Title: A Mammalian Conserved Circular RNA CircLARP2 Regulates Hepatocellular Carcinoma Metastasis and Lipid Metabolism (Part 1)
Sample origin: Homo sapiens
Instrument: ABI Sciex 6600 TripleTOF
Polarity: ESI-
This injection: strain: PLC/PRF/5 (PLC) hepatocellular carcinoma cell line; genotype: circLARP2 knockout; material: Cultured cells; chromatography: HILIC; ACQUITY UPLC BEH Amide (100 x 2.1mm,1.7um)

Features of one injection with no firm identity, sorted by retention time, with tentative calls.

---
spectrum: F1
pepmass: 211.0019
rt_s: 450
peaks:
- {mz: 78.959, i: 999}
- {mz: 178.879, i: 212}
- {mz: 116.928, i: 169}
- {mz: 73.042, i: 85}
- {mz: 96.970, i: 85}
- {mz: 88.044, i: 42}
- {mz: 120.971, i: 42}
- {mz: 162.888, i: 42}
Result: Likely inorganic or metal-containing ion. (p = 0.80)

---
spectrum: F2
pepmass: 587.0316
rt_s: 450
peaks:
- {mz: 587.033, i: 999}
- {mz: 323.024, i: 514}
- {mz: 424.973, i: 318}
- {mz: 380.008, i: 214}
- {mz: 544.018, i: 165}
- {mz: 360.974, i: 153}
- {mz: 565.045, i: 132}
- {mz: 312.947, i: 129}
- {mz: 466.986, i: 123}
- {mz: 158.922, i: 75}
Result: Likely Uridine diphosphate glucose, O=c1nc(O)ccn1C1OC(COP(=O)(O)OP(=O)(O)OC2OC(CO)C(O)C(O)C2O)C(O)C1O or a close isomer (C15H24N2O17P2, [M+Na-2H]-). Likely class: Pyrimidine nucleotides. This ion alone may not settle the call. (p = 0.83).
Peak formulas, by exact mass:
  544.018 C14H21NNaO16P2-
  587.033 precursor

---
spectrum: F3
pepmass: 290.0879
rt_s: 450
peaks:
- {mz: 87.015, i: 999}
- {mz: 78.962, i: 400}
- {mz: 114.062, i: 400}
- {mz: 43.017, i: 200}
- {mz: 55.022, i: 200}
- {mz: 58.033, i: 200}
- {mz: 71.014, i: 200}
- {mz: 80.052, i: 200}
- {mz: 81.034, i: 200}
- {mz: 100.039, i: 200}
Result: Tentative composition C11H16NO8-. Some main peaks are unassigned, so the spectrum may be mixed.

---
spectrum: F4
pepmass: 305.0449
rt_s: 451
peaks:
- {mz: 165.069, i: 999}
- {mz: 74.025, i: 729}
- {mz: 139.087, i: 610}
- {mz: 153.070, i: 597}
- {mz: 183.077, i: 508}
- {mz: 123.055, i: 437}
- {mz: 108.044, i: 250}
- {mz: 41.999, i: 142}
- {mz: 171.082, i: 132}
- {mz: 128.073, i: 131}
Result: Tentative composition C10H13N2O7S-. (p = 0.63).
Peak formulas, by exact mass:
  41.999 CNO-
  74.025 C2H4NO2-
  123.055 C6H7N2O-
  128.073 C6H10NO2-
  139.087 C7H11N2O-
  183.077 C8H11N2O3-

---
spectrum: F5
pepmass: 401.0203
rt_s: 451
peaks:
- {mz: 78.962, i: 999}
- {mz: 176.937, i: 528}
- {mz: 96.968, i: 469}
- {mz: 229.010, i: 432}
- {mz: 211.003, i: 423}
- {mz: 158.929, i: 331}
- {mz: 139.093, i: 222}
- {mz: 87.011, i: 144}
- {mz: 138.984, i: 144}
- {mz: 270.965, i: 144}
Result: Tentative composition C10H15N2O11P2-. A better scan would help confirm this. (p = 0.73).
Peak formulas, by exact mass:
  96.968 H2O4P-

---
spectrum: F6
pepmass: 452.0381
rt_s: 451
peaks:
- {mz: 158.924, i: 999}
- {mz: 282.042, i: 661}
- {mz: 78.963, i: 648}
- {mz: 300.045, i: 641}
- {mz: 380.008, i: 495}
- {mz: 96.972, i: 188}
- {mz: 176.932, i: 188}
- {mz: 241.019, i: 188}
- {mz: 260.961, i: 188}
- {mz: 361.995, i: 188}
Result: Likely inorganic or metal-containing ion. A better scan would help confirm this. (p = 0.72)

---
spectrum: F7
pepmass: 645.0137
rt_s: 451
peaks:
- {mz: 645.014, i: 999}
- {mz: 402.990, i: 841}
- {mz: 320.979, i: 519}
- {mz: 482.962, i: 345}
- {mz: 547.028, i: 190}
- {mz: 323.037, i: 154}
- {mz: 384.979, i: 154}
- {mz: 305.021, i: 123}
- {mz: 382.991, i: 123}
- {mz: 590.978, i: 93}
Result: Ion C15H24N2O20P3-, likely [M-H]- of C15H25N2O20P3; structure open. Likely class: Pyrimidine nucleotides. A better scan would help confirm this. (p = 0.71).
Peak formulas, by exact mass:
  482.962 C9H14N2O15P3-
  590.978 C15H18N2O17P3-
  645.014 precursor
Structure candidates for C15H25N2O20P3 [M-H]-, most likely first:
  O=c1ccn(C2OC(COP(=O)(O)OP(=O)(O)OP(=O)(O)OC3OC(CO)C(O)C(O)C3O)C(O)C2O)c(=O)[nH]1, p=24%
  O=c1ccn(C2OC(COP(=O)(O)OP(=O)(O)OC3OC(COP(=O)(O)O)C(O)C(O)C3O)C(O)C2O)c(=O)[nH]1 (in silico), p=3%
  none of these, p=73%

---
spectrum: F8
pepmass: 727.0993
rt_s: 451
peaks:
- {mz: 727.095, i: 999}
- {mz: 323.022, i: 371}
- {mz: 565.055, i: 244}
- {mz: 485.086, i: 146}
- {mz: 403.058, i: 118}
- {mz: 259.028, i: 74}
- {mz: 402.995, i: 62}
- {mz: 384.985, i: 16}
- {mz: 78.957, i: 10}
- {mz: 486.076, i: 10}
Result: Tentatively O=c1ccn(C2OC(COP(=O)(O)OP(=O)(O)OC3OC(CO)C(OC4OC(CO)C(O)C(O)C4O)C(O)C3O)C(O)C2O)c(=O)[nH]1 or a related isomer (C21H34N2O22P2, [M-H]-). (p = 0.53).
Structure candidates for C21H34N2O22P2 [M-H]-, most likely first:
  O=c1ccn(C2OC(COP(=O)(O)OP(=O)(O)OC3OC(CO)C(OC4OC(CO)C(O)C(O)C4O)C(O)C3O)C(O)C2O)c(=O)[nH]1, p=34%
  O=c1ccn(C2OC(COP(=O)(OC3OC(CO)C(O)C(O)C3O)OP(=O)(O)OC3OC(CO)C(O)C(O)C3O)C(O)C2O)c(=O)[nH]1 (in silico), p=4%
  O=c1nc(OC2OC(CO)C(O)C(O)C2O)ccn1C1OC(COP(=O)(O)OP(=O)(O)OC2OC(CO)C(O)C(O)C2O)C(O)C1O (in silico), p=4%
  none of these, p=58%

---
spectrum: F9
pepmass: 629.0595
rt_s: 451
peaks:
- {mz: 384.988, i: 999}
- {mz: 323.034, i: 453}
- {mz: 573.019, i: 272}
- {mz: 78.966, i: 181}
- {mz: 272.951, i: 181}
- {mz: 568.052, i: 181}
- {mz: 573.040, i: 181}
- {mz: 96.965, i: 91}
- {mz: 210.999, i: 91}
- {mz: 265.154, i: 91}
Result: Tentative composition C18H23N4O17P2-. A better scan would help confirm this. (p = 0.70).
Peak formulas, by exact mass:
  573.019 C16H19N2O17P2-
Structure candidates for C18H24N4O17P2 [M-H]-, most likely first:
  O=c1ccn(C2OC(COP(=O)(O)OP(=O)(O)OCC3OC(n4ccc(=O)[nH]c4=O)C(O)C3O)C(O)C2O)c(=O)[nH]1, p=24%
  O=c1ccn(C2OC(COP(=O)(O)OC3C(O)C(CO)OC3n3ccc(=O)[nH]c3=O)C(OP(=O)(O)O)C2O)c(=O)[nH]1, p=3%
  none of these, p=73%

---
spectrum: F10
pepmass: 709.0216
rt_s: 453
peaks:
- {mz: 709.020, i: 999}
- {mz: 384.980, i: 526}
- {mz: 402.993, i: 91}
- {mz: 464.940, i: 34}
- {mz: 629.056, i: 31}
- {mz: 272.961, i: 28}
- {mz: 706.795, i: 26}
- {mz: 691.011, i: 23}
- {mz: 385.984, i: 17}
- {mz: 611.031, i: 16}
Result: Ion C18H24N4O20P3-, likely [M-H]- of C18H25N4O20P3; structure open. Likely class: Pyrimidine nucleotides. (p = 0.83).
Peak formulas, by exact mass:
  629.056 C18H23N4O17P2-
  691.011 C18H22N4O19P3-
  709.020 precursor
Structure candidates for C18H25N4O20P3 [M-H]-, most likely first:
  O=c1ccn(C2OC(COP(=O)(O)OP(=O)(O)OP(=O)(O)OCC3OC(n4ccc(=O)[nH]c4=O)C(O)C3O)C(O)C2O)c(=O)[nH]1, p=28%
  O=c1ccn(C2OC(COP(=O)(O)OC3C(COP(=O)(O)O)OC(n4ccc(=O)[nH]c4=O)C3O)C(OP(=O)(O)O)C2O)c(=O)[nH]1, p=15%
  O=c1ccn(C2OC(COP(=O)(OCC3OC(n4ccc(=O)[nH]c4=O)C(O)C3O)OP(=O)(O)OP(=O)(O)O)C(O)C2O)c(=O)[nH]1, p=10%
  O=c1ccn(C2OC(COP(=O)(O)OC3C(CO)OC(n4ccc(=O)[nH]c4=O)C3OP(=O)(O)OP(=O)(O)O)C(O)C2O)c(=O)[nH]1, p=6%
  O=c1ccn(C2OC(COP(=O)(O)OP(=O)(O)OC3C(COP(=O)(O)O)OC(n4ccc(=O)[nH]c4=O)C3O)C(O)C2O)c(=O)[nH]1 (in silico), p=4%
  none of these, p=37%

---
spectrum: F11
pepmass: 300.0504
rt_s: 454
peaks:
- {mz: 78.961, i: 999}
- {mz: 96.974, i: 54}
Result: The ion is C8H15NO9P-. A better scan would help confirm this. Some main peaks are unassigned, so the spectrum may be mixed.

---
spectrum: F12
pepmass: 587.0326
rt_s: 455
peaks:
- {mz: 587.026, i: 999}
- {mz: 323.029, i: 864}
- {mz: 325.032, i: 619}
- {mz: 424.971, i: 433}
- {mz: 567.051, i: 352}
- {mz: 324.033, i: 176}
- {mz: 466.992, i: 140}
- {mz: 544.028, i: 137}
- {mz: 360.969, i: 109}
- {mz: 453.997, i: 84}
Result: Likely Uridine diphosphate glucose, O=c1nc(O)ccn1C1OC(COP(=O)(O)OP(=O)(O)OC2OC(CO)C(O)C(O)C2O)C(O)C1O or a close isomer (C15H24N2O17P2, [M+Na-2H]-). Likely class: Pyrimidine nucleotides. This ion alone may not settle the call. (p = 0.83).
Peak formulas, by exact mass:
  544.028 C14H21NNaO16P2-
  587.026 precursor

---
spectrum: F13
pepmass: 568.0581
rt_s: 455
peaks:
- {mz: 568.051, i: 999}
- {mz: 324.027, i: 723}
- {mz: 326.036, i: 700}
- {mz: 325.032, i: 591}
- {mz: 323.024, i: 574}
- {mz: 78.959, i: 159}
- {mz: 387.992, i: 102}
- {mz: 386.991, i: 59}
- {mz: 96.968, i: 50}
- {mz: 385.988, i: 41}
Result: Neutral losses: C6H12O6 to 387.992. Candidate ion formulas, none certain: C15H23NO20P- (100% of fragment height).

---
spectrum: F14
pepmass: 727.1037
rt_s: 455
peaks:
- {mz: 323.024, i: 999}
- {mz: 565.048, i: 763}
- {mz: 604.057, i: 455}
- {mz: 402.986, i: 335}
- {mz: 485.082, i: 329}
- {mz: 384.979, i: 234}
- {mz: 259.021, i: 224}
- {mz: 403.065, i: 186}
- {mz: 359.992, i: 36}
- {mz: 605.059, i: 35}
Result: Tentatively O=c1ccn(C2OC(COP(=O)(O)OP(=O)(O)OC3OC(CO)C(OC4OC(CO)C(O)C(O)C4O)C(O)C3O)C(O)C2O)c(=O)[nH]1 or a related isomer (C21H34N2O22P2, [M-H]-). (p = 0.52).
Peak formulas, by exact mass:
  565.048 C15H23N2O17P2-
Structure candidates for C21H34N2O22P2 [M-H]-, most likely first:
  O=c1ccn(C2OC(COP(=O)(O)OP(=O)(O)OC3OC(CO)C(OC4OC(CO)C(O)C(O)C4O)C(O)C3O)C(O)C2O)c(=O)[nH]1, p=34%
  O=c1ccn(C2OC(COP(=O)(OC3OC(CO)C(O)C(O)C3O)OP(=O)(O)OC3OC(CO)C(O)C(O)C3O)C(O)C2O)c(=O)[nH]1 (in silico), p=4%
  O=c1nc(OC2OC(CO)C(O)C(O)C2O)ccn1C1OC(COP(=O)(O)OP(=O)(O)OC2OC(CO)C(O)C(O)C2O)C(O)C1O (in silico), p=4%
  none of these, p=58%

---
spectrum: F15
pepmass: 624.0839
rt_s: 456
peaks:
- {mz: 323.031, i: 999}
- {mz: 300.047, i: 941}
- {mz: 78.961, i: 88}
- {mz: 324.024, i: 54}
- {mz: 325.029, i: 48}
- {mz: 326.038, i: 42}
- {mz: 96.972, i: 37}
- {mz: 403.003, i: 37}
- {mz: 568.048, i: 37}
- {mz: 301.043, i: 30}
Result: Candidate ion formulas, none certain: C17H28N3O18P2- (90% of fragment height).

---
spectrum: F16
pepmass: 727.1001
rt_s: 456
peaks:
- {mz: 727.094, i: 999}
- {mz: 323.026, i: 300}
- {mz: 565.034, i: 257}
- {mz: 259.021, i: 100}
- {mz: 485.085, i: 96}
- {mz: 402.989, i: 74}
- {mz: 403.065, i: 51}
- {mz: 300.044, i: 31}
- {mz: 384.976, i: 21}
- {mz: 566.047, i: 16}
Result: Tentatively O=c1ccn(C2OC(COP(=O)(O)OP(=O)(O)OC3OC(CO)C(OC4OC(CO)C(O)C(O)C4O)C(O)C3O)C(O)C2O)c(=O)[nH]1 or a related isomer (C21H34N2O22P2, [M-H]-). A better scan would help confirm this. (p = 0.52).
Peak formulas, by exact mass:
  300.044 C15H11NO4P-
  727.094 precursor
Structure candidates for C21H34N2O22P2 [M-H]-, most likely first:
  O=c1ccn(C2OC(COP(=O)(O)OP(=O)(O)OC3OC(CO)C(OC4OC(CO)C(O)C(O)C4O)C(O)C3O)C(O)C2O)c(=O)[nH]1, p=28%
  O=c1ccn(C2OC(COP(=O)(OC3OC(CO)C(O)C(O)C3O)OP(=O)(O)OC3OC(CO)C(O)C(O)C3O)C(O)C2O)c(=O)[nH]1 (in silico), p=3%
  O=c1nc(OC2OC(CO)C(O)C(O)C2O)ccn1C1OC(COP(=O)(O)OP(=O)(O)OC2OC(CO)C(O)C(O)C2O)C(O)C1O (in silico), p=3%
  none of these, p=66%

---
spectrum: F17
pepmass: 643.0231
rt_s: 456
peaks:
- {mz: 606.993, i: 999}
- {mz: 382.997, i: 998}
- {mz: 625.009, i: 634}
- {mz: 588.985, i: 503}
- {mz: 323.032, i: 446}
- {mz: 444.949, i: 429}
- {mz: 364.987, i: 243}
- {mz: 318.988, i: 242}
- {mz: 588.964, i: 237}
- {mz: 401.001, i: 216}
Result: Neutral losses: H2O to 625.009.

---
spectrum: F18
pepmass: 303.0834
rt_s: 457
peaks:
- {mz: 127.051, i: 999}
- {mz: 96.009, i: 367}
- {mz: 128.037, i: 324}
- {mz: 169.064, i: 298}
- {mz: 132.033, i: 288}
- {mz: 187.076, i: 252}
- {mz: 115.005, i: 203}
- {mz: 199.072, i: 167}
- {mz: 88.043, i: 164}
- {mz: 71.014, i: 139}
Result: Likely spaglumic acid, CC(=O)NC(CC(=O)O)C(=O)NC(CCC(=O)O)C(=O)O or a close isomer (C11H16N2O8, [M-H]-). Likely class: Carboxylic acids and derivatives. A better scan would help confirm this. (p = 0.83).
Peak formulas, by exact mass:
  71.014 C3H3O2-
  96.009 C4H2NO2-
  115.005 C4H3O4-
  127.051 C5H7N2O2-
  128.037 C5H6NO3-
  199.072 C8H11N2O4-
Structure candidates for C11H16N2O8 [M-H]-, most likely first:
  spaglumic acid, CC(=O)NC(CC(=O)O)C(=O)NC(CCC(=O)O)C(=O)O, p=83%
  CC(=O)NC(CC(=O)NC(CCC(=O)O)C(=O)O)C(=O)O, p=3%
  none of these, p=14%

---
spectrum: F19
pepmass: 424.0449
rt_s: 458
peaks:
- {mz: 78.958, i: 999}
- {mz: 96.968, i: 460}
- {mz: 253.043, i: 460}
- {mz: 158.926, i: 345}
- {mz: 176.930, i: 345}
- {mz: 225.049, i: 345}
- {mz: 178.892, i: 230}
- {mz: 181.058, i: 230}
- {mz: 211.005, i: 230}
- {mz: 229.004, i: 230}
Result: [M-H]- of C11H17N5O9P2; best candidate, uncertain: CNc1ncnc2c1ncn2C1CC(OP(=O)(O)O)C(COP(=O)(O)O)O1. (p = 0.68).
Peak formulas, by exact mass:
  78.958 O3P-
  96.968 H2O4P-
Structure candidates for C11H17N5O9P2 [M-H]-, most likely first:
  CNc1ncnc2c1ncn2C1CC(OP(=O)(O)O)C(COP(=O)(O)O)O1, p=68%
  none of these, p=32%

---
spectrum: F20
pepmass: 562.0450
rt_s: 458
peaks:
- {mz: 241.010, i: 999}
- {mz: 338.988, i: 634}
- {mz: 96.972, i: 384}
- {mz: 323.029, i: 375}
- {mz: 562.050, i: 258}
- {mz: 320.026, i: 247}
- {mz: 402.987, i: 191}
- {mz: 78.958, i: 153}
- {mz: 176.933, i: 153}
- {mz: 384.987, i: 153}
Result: Tentative composition C15H22N3O16P2-. (p = 0.51).
Peak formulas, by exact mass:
  78.958 O3P-
  562.050 precursor

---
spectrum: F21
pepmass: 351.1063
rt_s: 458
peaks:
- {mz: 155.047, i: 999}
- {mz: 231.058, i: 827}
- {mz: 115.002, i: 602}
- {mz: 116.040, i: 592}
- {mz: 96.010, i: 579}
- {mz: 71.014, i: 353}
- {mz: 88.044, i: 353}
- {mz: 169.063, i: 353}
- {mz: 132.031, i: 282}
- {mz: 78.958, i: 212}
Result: By mass alone: 115.002 C4H3O4-, 96.010 C4H2NO2-, 71.014 C3H3O2-.

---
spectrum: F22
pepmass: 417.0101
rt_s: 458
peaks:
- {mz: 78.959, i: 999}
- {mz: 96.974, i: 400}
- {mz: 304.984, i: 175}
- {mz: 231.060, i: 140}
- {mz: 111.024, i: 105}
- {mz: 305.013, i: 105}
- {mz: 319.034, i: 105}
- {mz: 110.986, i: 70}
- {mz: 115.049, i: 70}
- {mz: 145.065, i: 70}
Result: Tentative composition C10H15N2O12P2-. (p = 0.59).
Peak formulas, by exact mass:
  78.959 O3P-
  110.986 CH4O4P-
  231.060 C8H11N2O6-
  319.034 C10H12N2O8P-

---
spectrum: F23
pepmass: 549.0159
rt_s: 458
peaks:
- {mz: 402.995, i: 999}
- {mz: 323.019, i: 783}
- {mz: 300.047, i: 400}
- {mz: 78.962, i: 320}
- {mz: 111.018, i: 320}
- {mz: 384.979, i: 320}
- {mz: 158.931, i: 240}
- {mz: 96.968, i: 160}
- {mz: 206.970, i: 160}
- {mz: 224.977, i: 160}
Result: Ion C14H19N2O17P2-, likely [M-H]- of C14H20N2O17P2; structure open. Likely class: Pyrimidine nucleotides. (p = 0.72).
Peak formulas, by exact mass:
  96.968 H2O4P-
  111.018 C4H3N2O2-
  206.970 C5H4O7P-
  300.047 C8H15NO9P-
Structure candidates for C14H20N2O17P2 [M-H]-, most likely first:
  O=C(O)C1OC(OP(=O)(O)OP(=O)(O)OCC2OC(n3ccc(=O)[nH]c3=O)C(O)C2O)C(O)C1O (in silico), p=11%
  O=C(O)C1(O)COC(OP(=O)(O)OP(=O)(O)OCC2OC(n3ccc(=O)[nH]c3=O)C(O)C2O)C1O (in silico), p=3%
  none of these, p=86%

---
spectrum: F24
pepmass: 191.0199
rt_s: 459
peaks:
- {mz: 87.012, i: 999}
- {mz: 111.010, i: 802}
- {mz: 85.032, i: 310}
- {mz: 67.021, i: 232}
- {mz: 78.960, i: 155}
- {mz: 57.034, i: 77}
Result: The ion is C6H7O7-. A better scan would help confirm this. Some main peaks are unassigned, so the spectrum may be mixed.

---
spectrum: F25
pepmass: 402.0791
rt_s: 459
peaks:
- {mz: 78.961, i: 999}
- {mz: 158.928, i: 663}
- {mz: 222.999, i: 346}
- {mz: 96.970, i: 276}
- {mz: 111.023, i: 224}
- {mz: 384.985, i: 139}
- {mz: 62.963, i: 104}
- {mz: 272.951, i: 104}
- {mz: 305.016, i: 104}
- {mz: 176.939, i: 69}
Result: Likely inorganic or metal-containing ion. (p = 0.80)

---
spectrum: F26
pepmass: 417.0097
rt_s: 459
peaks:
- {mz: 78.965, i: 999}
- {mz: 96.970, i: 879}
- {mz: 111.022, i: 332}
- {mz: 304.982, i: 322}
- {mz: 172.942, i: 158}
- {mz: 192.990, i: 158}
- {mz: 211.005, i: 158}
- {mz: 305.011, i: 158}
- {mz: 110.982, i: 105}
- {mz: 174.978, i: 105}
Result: The ion is C10H15N2O12P2-. A better scan would help confirm this. (p = 0.92).
Peak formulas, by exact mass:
  96.970 H2O4P-
  172.942 CH3O6P2-
  174.978 C5H4O5P-
  192.990 C5H6O6P-
  211.005 C4H9N2O4P2-

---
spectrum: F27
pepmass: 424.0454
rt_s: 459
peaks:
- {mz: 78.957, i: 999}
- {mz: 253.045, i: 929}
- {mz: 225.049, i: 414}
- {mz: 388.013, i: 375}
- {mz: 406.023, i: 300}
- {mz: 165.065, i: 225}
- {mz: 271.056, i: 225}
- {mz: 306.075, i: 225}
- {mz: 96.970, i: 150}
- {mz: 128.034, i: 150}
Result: Tentative composition C11H16N5O9P2-. A better scan would help confirm this.

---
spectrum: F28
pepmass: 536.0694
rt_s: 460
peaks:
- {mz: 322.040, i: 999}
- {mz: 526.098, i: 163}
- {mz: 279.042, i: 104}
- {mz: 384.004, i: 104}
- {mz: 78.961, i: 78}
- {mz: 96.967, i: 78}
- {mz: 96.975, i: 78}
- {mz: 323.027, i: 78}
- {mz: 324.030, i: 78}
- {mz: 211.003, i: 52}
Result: Ion C14H24N3O15P2-, likely [M-H]- of C14H25N3O15P2; structure open. Likely class: Pyrimidine nucleotides. A better scan would help confirm this. (p = 0.88).
Structure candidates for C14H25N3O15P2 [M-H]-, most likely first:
  Cytidine diphosphate ribitol, N=c1ccn(C2OC(COP(=O)(O)OP(=O)(O)OCC(O)C(O)C(O)CO)C(O)C2O)c(O)n1, p=22%
  none of these, p=78%

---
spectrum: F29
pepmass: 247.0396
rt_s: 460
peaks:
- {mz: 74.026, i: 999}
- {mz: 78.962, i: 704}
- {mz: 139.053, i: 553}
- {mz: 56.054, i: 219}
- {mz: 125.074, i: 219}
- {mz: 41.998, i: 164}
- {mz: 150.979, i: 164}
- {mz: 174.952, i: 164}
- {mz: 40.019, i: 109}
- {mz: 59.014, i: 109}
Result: Ion C8H11N2O5S-, likely [M-H]- of C8H12N2O5S; structure open.

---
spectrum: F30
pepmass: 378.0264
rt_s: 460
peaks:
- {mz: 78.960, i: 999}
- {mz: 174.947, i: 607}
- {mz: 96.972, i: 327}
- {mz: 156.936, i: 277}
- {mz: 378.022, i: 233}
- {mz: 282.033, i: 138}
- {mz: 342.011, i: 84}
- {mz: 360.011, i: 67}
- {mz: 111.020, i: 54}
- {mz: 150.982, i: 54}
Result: Likely inorganic or metal-containing ion. (p = 0.80)
